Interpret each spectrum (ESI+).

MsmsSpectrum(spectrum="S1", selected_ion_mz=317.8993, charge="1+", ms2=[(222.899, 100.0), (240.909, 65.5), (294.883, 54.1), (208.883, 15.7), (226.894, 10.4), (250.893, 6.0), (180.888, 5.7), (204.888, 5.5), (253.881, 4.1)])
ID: Likely inorganic or metal-containing ion. Confidence 0.80. Eluted at 0.1 min.

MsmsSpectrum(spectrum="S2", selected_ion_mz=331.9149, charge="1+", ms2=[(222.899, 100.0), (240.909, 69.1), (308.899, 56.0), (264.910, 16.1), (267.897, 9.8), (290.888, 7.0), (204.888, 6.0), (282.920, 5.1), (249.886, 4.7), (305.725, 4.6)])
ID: Likely inorganic or metal-containing ion. Confidence 0.80. Eluted at 0.1 min.

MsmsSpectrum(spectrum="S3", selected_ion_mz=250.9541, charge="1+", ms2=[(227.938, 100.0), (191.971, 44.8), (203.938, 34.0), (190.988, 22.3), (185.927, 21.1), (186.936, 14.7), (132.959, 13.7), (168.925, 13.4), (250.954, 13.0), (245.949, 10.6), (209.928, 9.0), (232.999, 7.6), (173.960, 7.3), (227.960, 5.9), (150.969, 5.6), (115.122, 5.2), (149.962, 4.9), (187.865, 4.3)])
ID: Likely inorganic or metal-containing ion. Confidence 0.80. Eluted at 0.1 min.

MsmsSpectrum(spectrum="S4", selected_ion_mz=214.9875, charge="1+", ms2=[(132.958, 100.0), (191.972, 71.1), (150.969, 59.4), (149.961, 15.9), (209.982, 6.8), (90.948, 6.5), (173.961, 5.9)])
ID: Likely inorganic or metal-containing ion. Confidence 0.80. Eluted at 0.2 min.

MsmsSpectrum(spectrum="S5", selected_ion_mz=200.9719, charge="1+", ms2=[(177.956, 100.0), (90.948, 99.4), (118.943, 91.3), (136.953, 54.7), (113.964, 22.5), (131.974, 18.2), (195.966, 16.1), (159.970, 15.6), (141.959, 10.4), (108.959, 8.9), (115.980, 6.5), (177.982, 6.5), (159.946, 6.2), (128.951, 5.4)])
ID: Likely inorganic or metal-containing ion. Confidence 0.80. Eluted at 0.2 min.

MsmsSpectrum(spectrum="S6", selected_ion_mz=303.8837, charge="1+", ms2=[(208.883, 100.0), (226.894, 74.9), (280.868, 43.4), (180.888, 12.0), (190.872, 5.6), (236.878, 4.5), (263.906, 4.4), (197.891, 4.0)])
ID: Likely inorganic or metal-containing ion. Confidence 0.80. Eluted at 0.3 min.

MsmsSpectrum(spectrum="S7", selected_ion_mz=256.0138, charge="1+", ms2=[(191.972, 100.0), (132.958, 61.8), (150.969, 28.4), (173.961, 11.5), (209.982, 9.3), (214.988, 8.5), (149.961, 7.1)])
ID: Likely inorganic or metal-containing ion. Confidence 0.80. Eluted at 0.3 min.

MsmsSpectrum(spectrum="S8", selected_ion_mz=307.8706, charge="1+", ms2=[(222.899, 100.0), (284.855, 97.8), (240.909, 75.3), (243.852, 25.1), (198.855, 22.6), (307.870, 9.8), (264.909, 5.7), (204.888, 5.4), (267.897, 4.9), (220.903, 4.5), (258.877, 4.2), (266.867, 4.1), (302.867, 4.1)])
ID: Likely inorganic or metal-containing ion. Confidence 0.80. Eluted at 0.3 min.

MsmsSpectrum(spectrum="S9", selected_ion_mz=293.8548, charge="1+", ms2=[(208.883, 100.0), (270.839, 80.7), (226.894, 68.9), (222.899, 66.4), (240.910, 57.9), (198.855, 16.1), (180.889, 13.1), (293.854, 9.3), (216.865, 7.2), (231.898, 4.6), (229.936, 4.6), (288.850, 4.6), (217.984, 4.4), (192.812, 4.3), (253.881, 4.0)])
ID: Likely inorganic or metal-containing ion. Confidence 0.80. Eluted at 0.3 min.

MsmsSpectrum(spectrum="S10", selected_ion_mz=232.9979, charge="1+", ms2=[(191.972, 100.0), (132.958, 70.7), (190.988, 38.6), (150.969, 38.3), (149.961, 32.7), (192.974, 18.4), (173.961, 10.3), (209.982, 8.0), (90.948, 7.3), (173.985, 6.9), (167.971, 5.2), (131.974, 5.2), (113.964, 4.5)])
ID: Likely inorganic or metal-containing ion. Confidence 0.80. Eluted at 0.5 min.

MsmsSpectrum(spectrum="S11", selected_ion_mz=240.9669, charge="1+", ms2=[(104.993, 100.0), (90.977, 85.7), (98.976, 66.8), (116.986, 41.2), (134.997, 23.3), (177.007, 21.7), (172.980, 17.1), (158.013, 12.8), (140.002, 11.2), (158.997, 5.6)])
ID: Likely salt cluster ion: C4H5O6Na4+. Confidence 0.97. Eluted at 0.9 min.

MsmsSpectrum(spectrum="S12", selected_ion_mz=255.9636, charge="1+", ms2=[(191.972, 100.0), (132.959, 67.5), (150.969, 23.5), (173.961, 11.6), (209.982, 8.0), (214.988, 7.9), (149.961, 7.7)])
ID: Likely inorganic or metal-containing ion. Confidence 0.80. Eluted at 0.9 min.

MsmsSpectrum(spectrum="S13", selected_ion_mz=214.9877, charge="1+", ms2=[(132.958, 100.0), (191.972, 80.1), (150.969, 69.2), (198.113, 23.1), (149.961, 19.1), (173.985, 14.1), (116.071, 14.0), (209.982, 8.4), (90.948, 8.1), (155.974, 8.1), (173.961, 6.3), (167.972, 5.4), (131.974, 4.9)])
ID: Likely inorganic or metal-containing ion. Confidence 0.80. Eluted at 1.0 min.

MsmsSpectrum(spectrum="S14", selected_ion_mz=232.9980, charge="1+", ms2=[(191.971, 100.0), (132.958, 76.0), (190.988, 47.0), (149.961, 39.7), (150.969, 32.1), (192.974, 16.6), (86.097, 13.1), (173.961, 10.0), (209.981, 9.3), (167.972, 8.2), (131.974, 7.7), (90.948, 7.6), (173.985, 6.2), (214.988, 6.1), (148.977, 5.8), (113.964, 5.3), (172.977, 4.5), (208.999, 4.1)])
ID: Likely inorganic or metal-containing ion. Confidence 0.80. Eluted at 1.0 min.

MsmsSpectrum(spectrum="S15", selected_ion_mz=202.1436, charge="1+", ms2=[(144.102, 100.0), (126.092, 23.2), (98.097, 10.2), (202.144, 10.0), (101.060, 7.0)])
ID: [M+H]+ of C10H19NO3; best candidate, uncertain: CC(=O)CC(C)NC(C(=O)O)C(C)C. Likely class: Carboxylic acids and derivatives. Confidence 0.64. Eluted at 1.0 min.
Structure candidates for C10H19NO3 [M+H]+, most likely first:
  CC(=O)CC(C)NC(C(=O)O)C(C)C (0.64)
  something else (0.36)
Peaks:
  202.144: precursor
  144.102: C7H14NO2+ (C3H6O lost)
  126.092: C7H12NO+ (C3H8O2 lost)
  101.060: C5H9O2+
  98.097: C6H12N+

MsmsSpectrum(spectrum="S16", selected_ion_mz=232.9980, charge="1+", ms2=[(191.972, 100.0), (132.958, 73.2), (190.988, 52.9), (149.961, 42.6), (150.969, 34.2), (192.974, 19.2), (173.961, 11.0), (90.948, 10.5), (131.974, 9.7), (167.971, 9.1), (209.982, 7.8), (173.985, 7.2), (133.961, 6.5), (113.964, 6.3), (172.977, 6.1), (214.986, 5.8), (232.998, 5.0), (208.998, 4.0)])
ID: Likely inorganic or metal-containing ion. Confidence 0.80. Eluted at 1.4 min.

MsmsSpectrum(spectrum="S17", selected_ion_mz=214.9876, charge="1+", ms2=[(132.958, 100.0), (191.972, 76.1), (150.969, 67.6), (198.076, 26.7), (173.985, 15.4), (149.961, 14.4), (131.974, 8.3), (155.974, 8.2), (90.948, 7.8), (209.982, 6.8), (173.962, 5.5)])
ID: Likely inorganic or metal-containing ion. Confidence 0.80. Eluted at 1.8 min.

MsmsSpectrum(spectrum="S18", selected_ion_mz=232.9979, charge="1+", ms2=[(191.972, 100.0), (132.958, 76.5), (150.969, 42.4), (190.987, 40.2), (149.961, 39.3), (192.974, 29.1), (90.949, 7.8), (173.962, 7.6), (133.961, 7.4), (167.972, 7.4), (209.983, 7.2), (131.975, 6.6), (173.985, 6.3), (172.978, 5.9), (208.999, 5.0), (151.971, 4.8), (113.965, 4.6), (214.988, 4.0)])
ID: Likely inorganic or metal-containing ion. Confidence 0.80. Eluted at 2.1 min.

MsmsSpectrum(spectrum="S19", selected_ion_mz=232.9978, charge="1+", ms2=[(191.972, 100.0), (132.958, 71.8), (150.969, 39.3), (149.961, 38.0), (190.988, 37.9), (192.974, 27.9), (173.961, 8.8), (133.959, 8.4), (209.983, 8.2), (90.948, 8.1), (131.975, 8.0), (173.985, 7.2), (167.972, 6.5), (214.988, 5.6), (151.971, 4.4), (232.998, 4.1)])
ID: Likely inorganic or metal-containing ion. Confidence 0.80. Eluted at 2.7 min.

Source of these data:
Source: Mus musculus
Instrument: Q Exactive
Extract: methanol-water (4:1)
Material: feces
Health: healthy
Method: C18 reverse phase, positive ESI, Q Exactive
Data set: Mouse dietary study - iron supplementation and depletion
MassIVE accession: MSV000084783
